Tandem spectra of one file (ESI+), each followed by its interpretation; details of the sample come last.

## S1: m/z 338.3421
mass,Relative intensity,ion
86.0555,14,
95.0853,40,C7H11+
97.0624,32,
97.1016,36,C7H13+
98.1037,17,
100.0720,17,
101.0974,18,C6H13O+
109.1032,23,
112.0814,13,
121.1017,25,C9H13+
125.1297,15,
137.1327,16,C10H17+
139.1106,27,C9H15O+
143.1116,15,
149.1280,50,
150.1367,21,
153.1303,13,
158.1914,17,C10H24N+
163.1470,31,C12H19+
170.1523,31,
184.1742,17,
185.1896,15,C12H25O+
193.2033,15,
198.1861,31,C12H24NO+
209.1939,13,
212.2019,15,C13H26NO+
223.2129,17,
228.1184,13,
247.2412,17,
265.2470,13,
282.2792,38,C18H36NO+
303.3069,38,C22H39+
304.3082,26,
321.3138,166,C22H41O+
322.3256,23,
338.3419,1000,C22H44NO+ precursor
Result: Probably FA 22:1 amide, C22H43NO, as [M+H]+. Estimated probability 0.75. RT 8.4 min.

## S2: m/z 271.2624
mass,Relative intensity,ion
95.0872,29,
97.0637,22,
243.2306,688,C15H31O2+
244.2357,93,
261.2399,105,
271.2624,1000,C17H35O2+ precursor
Result: C17H35O2+; most likely C17H34O2 as [M+H]+. No structure assigned. Class: Fatty Acyls. Estimated probability 0.96. RT 8.5 min.
Possible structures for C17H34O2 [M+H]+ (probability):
  Ethyl pentadecanoate, CCCCCCCCCCCCCCC(=O)OCC, p=0.30
  something else, p=0.70

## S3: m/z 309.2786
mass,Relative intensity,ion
97.1011,419,C7H13+
107.0840,130,
108.0883,94,
109.1037,109,
111.1164,112,C8H15+
121.1071,96,
123.1191,139,
125.0987,86,
135.1194,116,
139.1148,70,
139.1476,80,C10H19+
141.1306,90,
143.1089,104,
151.1493,197,C11H19+
161.1363,110,
163.1471,185,C12H19+
165.1651,94,
167.1500,72,
175.1484,275,
180.1500,79,
181.1609,153,
185.1508,123,
195.1703,77,
197.1503,80,
199.1682,115,C12H23O2+
211.1658,185,
213.1889,122,
221.1838,75,
221.2260,103,C16H29+
237.1107,75,
245.2266,575,C18H29+
246.2331,81,
263.2357,1000,C18H31O+
264.2393,250,
307.1800,98,
309.2792,792,C20H37O2+ precursor
Result: Probably FA 18:2 ethyl ester, C20H36O2, as [M+H]+. Estimated probability 0.75. RT 8.5 min.

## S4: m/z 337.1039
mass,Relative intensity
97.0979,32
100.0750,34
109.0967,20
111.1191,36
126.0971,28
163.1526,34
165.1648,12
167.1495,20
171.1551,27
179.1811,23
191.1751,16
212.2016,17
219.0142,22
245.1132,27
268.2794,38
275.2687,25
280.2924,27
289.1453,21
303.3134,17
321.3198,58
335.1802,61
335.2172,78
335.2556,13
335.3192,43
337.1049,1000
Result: Tentative composition C18H18NaO5+. A better scan would help confirm this. RT 8.5 min.

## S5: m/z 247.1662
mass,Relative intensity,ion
124.0873,1000,C6H10N3+
148.0888,118,
165.1082,102,
189.1194,75,
204.1235,62,C10H14N5+
247.1670,724,C12H19N6+ precursor
Result: Tentative composition C12H19N6+. Estimated probability 0.74. RT 8.5 min.

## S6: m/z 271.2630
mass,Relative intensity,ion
89.0602,18,
97.9173,14,
101.0573,24,
115.0743,21,C6H11O2+
151.1528,17,
155.1357,17,
173.1524,21,C10H21O2+
213.1507,21,
229.2115,21,
243.2305,478,C15H31O2+
244.2364,61,
245.2384,19,
261.2418,70,
262.2445,20,
263.2448,24,
271.2621,1000,C17H35O2+ precursor
Result: C17H35O2+; most likely C17H34O2 as [M+H]+. No structure assigned. Class: Fatty Acyls. Estimated probability 0.94. RT 8.5 min.
Possible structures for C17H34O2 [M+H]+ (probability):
  Ethyl pentadecanoate, CCCCCCCCCCCCCCC(=O)OCC, p=0.30
  something else, p=0.70

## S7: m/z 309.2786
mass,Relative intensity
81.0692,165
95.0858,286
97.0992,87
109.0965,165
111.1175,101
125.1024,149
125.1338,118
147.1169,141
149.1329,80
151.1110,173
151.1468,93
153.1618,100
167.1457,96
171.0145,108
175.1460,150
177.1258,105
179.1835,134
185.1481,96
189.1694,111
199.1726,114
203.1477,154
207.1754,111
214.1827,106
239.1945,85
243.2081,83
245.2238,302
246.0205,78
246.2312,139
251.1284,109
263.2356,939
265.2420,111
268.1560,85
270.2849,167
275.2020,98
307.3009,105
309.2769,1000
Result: A weak lead: FA 18:2 ethyl ester, C20H36O2, [M+H]+. RT 8.5 min.

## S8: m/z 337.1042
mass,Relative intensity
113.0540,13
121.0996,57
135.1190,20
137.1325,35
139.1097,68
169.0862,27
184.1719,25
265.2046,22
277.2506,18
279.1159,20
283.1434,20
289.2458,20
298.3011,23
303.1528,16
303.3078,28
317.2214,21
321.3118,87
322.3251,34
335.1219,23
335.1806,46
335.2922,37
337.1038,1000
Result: Tentative composition C18H18NaO5+. RT 8.5 min.

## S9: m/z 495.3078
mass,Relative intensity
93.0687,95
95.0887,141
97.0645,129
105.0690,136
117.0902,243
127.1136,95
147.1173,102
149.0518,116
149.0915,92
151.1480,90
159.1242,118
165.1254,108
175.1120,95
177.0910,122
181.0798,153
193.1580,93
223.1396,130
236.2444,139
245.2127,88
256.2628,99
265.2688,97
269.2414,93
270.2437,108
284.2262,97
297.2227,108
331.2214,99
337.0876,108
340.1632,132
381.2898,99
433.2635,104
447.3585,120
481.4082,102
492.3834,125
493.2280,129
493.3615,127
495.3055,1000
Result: Tentative composition C24H48O8P+. A better scan would help confirm this. RT 8.5 min.

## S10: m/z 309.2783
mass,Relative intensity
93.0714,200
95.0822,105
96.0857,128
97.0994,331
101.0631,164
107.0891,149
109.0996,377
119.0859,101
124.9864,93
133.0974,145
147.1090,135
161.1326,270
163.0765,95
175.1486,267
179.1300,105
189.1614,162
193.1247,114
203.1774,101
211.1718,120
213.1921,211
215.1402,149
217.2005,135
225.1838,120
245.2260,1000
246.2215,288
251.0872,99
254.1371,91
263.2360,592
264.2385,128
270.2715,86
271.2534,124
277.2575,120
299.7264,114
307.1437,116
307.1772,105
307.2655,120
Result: C20H37O2+; most likely C20H36O2 as [M+H]+. No structure assigned. Some main peaks are unassigned, so the spectrum may be mixed. RT 8.5 min.

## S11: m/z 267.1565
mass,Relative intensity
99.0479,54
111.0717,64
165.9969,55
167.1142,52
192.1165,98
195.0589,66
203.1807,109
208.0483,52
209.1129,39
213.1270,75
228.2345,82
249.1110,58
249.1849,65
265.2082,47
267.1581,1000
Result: Tentative composition C15H23O4+. A better scan would help confirm this. RT 8.6 min.

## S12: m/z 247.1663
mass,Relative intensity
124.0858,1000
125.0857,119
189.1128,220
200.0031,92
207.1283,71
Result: Possibly a dimer of the ion at 124.0858. RT 8.6 min.

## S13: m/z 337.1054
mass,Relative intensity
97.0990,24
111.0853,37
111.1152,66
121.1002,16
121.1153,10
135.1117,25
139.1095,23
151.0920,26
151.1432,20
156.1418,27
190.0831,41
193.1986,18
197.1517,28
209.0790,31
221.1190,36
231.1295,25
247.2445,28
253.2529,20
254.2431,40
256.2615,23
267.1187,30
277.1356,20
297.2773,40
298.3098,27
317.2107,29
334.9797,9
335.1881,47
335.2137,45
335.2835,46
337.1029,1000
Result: Tentative composition C18H18NaO5+. A better scan would help confirm this. RT 8.6 min.

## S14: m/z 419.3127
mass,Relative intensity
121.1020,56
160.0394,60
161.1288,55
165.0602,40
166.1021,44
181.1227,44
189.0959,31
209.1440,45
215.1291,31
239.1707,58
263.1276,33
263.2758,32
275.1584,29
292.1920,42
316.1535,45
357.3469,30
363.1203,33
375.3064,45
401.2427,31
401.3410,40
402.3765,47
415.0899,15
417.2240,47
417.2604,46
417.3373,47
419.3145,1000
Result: Tentative composition C26H43O4+. A better scan would help confirm this. RT 8.6 min.

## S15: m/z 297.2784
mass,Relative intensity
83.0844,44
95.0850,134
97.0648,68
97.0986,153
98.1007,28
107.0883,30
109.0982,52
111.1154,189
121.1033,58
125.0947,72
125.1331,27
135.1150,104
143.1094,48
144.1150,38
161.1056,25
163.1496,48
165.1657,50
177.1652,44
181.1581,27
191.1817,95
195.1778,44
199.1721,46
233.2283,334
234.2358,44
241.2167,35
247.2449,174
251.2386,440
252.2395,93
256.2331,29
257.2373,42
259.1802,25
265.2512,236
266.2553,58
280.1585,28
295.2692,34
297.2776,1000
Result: Ion formula C19H37O2+; adduct and structure open. A better scan would help confirm this. RT 8.6 min.

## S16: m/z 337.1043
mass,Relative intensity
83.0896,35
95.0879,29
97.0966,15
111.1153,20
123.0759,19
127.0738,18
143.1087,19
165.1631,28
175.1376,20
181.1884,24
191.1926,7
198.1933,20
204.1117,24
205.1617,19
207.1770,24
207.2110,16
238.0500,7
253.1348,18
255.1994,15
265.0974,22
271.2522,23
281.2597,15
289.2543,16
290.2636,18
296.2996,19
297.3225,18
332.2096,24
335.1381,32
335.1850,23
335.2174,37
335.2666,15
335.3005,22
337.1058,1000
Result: Tentative composition C18H18NaO5+. A better scan would help confirm this. RT 8.6 min.

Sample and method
Species: Homo sapiens
Mass spectrometer: maXis
Preparation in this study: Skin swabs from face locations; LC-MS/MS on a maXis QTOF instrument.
Treatment: Colgate facial cleanser
Time: day 1, 4 hours after first use
Material: facial skin swab
Dataset: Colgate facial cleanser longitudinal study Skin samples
